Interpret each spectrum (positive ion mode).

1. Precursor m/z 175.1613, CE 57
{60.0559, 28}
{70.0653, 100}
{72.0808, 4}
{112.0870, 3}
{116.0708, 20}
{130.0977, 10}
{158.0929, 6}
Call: Unassigned. The spectrum may be mixed. It comes off at 9.5 min.

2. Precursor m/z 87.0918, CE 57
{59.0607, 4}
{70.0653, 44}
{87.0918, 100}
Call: Tentatively Piperazine, C1CNCCN1 (C4H10N2, [M+H]+). (p = 0.69). It comes off at 4.6 min.
Chance of each structure for C4H10N2 [M+H]+: Piperazine, C1CNCCN1, p=69%; pyrrolidin-3-amine, NC1CCNC1, p=4%; not listed, p=27%
Peaks: 87.0918 C4H11N2+ (precursor); 70.0653 C4H8N+ (loss of NH3); 59.0607 C2H7N2+ (loss of C2H4)

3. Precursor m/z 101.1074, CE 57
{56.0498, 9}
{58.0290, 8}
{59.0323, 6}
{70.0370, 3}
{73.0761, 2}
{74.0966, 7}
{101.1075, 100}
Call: Likely formula C5H12N2 ([M+H]+, ion C5H13N2+). (p = 0.87). It comes off at 6.3 min.
Chance of each structure for C5H12N2 [M+H]+: N,N-diethylmethanimidamide, CCN(C=N)CC, p=10%; not listed, p=90%
Peaks: 101.1075 C5H13N2+ (precursor); 74.0966 C4H12N+ (loss of HCN); 73.0761 C3H9N2+ (loss of C2H4); 56.0498 C3H6N+ (loss of C2H7N)

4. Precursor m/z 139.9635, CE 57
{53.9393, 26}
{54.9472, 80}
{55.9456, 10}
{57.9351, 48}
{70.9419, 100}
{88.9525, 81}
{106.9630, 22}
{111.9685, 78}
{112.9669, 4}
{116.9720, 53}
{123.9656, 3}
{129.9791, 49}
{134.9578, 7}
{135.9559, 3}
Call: Reads as inorganic or metal-containing ion. (p = 0.80). It comes off at 4.5 min.

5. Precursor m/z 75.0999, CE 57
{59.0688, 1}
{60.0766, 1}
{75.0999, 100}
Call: Composition C4H12N+; not identified further. What was isolated is the M+1 isotope of that ion. It comes off at 4.4 min.

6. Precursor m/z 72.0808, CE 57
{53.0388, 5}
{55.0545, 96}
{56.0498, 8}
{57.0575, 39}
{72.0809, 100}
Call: Likely formula C4H9N ([M+H]+, ion C4H10N+). (p = 0.92). It comes off at 9.8 min.
Chance of each structure: Pyrrolidine, C1CCNC1 as [M+H]+, p=42%; 1-amino-2-methylpropan-2-ol, CC(C)(O)CN as [M+H-H2O]+, p=5%; not listed, p=53%
Peaks: 72.0809 C4H10N+ (precursor); 56.0498 C3H6N+ (loss of CH4); 55.0545 C4H7+ (loss of NH3)

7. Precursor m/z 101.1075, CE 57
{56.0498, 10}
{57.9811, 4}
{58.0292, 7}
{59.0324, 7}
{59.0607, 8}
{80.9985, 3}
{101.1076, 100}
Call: Best ion formula, uncertain: C5H13N2+. The call may need more than this one scan. It comes off at 7.8 min.

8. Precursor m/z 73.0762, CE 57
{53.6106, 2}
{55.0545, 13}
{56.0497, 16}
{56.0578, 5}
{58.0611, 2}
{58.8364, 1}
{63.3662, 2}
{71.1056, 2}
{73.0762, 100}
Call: Likely formula C3H8N2 ([M+H]+, ion C3H9N2+). It comes off at 6.1 min.

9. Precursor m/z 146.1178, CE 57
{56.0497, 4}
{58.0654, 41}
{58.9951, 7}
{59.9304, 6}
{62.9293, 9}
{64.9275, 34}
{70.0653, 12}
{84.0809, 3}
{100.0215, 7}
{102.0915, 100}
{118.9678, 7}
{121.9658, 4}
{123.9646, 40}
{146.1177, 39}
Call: Tentatively 2-(4-methylmorpholin-4-ium-4-yl)ethanol, C[N+]1(CCO)CCOCC1 (C7H16NO2, [M]+). (p = 0.68). It comes off at 5.6 min.
Chance of each structure for C7H16NO2 [M]+: 2-(4-methylmorpholin-4-ium-4-yl)ethanol, C[N+]1(CCO)CCOCC1, p=68%; not listed, p=32%
Peaks: 146.1177 C7H16NO2+ (precursor); 102.0915 C5H12NO+ (loss of C2H4O); 70.0653 C4H8N+ (loss of C3H8O2); 58.0654 C3H8N+ (loss of C4H8O2); 56.0497 C3H6N+ (loss of C4H10O2)

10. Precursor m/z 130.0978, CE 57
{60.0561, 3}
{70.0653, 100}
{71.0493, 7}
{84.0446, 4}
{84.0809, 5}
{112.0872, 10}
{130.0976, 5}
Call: Likely formula C5H11N3O ([M+H]+, ion C5H12N3O+). (p = 0.88). It comes off at 5.6 min.
Chance of each structure for C5H11N3O [M+H]+: 4-guanidinobutanal, N=C(N)NCCCC=O, p=26%; 2-hydroxypyrrolidine-1-carboximidamide, N=C(N)N1CCCC1O, p=15%; not listed, p=59%
Peaks: 130.0976 C5H12N3O+ (precursor); 112.0872 C5H10N3+ (loss of H2O); 84.0446 C4H6NO+ (loss of CH6N2); 71.0493 C4H7O+ (loss of CH5N3); 70.0653 C4H8N+ (loss of CH4N2O)

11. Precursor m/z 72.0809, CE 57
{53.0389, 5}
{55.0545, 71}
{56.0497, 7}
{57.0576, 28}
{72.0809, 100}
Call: Likely formula C4H9N ([M+H]+, ion C4H10N+). (p = 0.91). It comes off at 5.8 min.
Chance of each structure: Pyrrolidine, C1CCNC1 as [M+H]+, p=42%; 1-amino-2-methylpropan-2-ol, CC(C)(O)CN as [M+H-H2O]+, p=5%; not listed, p=53%
Peaks: 72.0809 C4H10N+ (precursor); 56.0497 C3H6N+ (loss of CH4); 55.0545 C4H7+ (loss of NH3)

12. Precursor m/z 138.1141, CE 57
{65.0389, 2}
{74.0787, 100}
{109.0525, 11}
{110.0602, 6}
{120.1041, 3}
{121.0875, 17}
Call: Losses from the precursor: NH3 to 121.0875. It comes off at 9.5 min.

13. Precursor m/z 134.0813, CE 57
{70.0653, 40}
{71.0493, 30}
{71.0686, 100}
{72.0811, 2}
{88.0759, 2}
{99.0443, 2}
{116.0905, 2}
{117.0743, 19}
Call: Likely formula C5H11NO3 ([M+H]+, ion C5H12NO3+). Much of the strong signal is not assigned to this ion. It comes off at 9.5 min.

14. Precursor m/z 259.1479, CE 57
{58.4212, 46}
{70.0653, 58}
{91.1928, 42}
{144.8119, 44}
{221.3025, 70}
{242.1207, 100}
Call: Best ion formula, uncertain: C12H23N2O2S+. Much of the strong signal is not assigned to this ion. It comes off at 6.8 min.

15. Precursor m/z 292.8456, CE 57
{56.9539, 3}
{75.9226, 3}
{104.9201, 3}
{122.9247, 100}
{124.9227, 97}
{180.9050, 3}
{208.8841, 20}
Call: Reads as inorganic or metal-containing ion. (p = 0.80). It comes off at 6.9 min.

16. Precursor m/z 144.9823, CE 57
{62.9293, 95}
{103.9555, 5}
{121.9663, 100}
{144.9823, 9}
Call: Reads as inorganic or metal-containing ion. (p = 0.80). It comes off at 3.8 min.

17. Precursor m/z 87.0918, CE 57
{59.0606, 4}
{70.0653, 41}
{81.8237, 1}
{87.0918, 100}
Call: Tentatively Piperazine, C1CNCCN1 (C4H10N2, [M+H]+). (p = 0.69). It comes off at 7.5 min.
Chance of each structure for C4H10N2 [M+H]+: Piperazine, C1CNCCN1, p=69%; pyrrolidin-3-amine, NC1CCNC1, p=4%; not listed, p=27%
Peaks: 87.0918 C4H11N2+ (precursor); 70.0653 C4H8N+ (loss of NH3); 59.0606 C2H7N2+ (loss of C2H4)

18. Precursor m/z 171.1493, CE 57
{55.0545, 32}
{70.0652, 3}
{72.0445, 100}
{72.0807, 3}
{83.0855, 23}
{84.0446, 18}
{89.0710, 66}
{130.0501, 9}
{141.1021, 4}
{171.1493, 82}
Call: Tentatively 3-Cyclohexyl-1,1-dimethylurea, CN(C)C(=O)NC1CCCCC1 (C9H18N2O, [M+H]+). (p = 0.54). It comes off at 8.5 min.
Chance of each structure for C9H18N2O [M+H]+: 3-Cyclohexyl-1,1-dimethylurea, CN(C)C(=O)NC1CCCCC1, p=54%; not listed, p=46%
Peaks: 171.1493 C9H19N2O+ (precursor); 89.0710 C3H9N2O+ (loss of C6H10); 84.0446 C4H6NO+ (loss of C5H13N); 83.0855 C6H11+ (loss of C3H8N2O); 72.0445 C3H6NO+ (loss of C6H13N); 55.0545 C4H7+ (loss of C5H12N2O)

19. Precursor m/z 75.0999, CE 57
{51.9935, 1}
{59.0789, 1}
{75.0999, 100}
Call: Best ion formula, uncertain: C4H12N+. What was isolated is the M+1 isotope of that ion. It comes off at 7.1 min.

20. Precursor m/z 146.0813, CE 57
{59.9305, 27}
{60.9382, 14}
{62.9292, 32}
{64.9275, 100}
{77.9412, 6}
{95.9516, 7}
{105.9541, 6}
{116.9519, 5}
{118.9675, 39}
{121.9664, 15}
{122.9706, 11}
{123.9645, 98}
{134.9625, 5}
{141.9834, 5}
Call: Reads as inorganic or metal-containing ion. A better scan would help confirm this. (p = 0.78) The spectrum may be mixed. It comes off at 3.9 min.

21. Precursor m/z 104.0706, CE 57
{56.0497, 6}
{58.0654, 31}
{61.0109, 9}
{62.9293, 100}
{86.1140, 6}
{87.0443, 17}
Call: Composition C4H10NO2+; not identified further. A better scan would help confirm this. Much of the strong signal is not assigned to this ion. The spectrum may be mixed. It comes off at 8.1 min.

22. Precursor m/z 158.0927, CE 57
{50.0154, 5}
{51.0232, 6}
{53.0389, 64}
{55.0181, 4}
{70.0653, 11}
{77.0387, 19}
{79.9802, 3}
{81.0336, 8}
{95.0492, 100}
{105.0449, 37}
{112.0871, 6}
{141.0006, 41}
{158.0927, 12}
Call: Likely formula C6H11N3O2 ([M+H]+, ion C6H12N3O2+). The spectrum may be mixed. It comes off at 9.5 min.

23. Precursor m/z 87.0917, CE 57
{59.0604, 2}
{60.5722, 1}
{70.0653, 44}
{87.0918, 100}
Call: Tentatively Piperazine, C1CNCCN1 (C4H10N2, [M+H]+). (p = 0.69). It comes off at 8.8 min.
Chance of each structure for C4H10N2 [M+H]+: Piperazine, C1CNCCN1, p=69%; pyrrolidin-3-amine, NC1CCNC1, p=4%; not listed, p=27%
Peaks: 87.0918 C4H11N2+ (precursor); 70.0653 C4H8N+ (loss of NH3); 59.0604 C2H7N2+ (loss of C2H4)

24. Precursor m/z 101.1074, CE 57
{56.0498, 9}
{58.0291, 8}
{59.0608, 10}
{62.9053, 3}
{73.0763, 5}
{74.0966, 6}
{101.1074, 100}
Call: Likely formula C5H12N2 ([M+H]+, ion C5H13N2+). (p = 0.87). It comes off at 7.1 min.
Chance of each structure for C5H12N2 [M+H]+: N,N-diethylmethanimidamide, CCN(C=N)CC, p=10%; not listed, p=90%
Peaks: 101.1074 C5H13N2+ (precursor); 74.0966 C4H12N+ (loss of HCN); 73.0763 C3H9N2+ (loss of C2H4); 59.0608 C2H7N2+ (loss of C3H6); 56.0498 C3H6N+ (loss of C2H7N)

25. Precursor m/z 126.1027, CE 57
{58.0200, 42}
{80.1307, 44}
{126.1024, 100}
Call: Best ion formula, uncertain: C6H12N3+. A better scan would help confirm this. It comes off at 7.7 min.

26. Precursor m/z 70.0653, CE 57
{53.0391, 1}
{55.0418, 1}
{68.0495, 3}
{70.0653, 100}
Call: Composition C4H8N+; not identified further. It comes off at 7.5 min.

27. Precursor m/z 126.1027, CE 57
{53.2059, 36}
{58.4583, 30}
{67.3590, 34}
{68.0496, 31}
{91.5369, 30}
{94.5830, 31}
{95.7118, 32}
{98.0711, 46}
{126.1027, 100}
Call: Likely formula C6H11N3 ([M+H]+, ion C6H12N3+). Much of the strong signal is not assigned to this ion. It comes off at 7.2 min.

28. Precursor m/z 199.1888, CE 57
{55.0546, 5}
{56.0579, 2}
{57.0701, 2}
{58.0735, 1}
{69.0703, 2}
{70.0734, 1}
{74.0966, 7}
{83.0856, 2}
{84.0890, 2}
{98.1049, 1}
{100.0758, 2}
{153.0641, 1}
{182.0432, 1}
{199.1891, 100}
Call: Small ions: 74.0966 C4H12N+. It comes off at 8.2 min.

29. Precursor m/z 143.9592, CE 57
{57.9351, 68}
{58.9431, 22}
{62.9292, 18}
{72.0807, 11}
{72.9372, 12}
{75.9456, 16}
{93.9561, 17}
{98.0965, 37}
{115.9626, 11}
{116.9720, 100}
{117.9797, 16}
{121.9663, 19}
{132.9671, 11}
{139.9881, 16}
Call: Reads as inorganic or metal-containing ion. (p = 0.80). It comes off at 4.5 min.

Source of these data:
Study organism: Eggerthella lenta
Mass spectrometer: Thermo Q Exactive HF hybrid Orbitrap
Sample metadata: chromatography: HILIC; ACQUITY UPLC BEH Amide (150 x 2.1mm,1.7um); material: Bacterial culture supernatant; strain: 2243
Project: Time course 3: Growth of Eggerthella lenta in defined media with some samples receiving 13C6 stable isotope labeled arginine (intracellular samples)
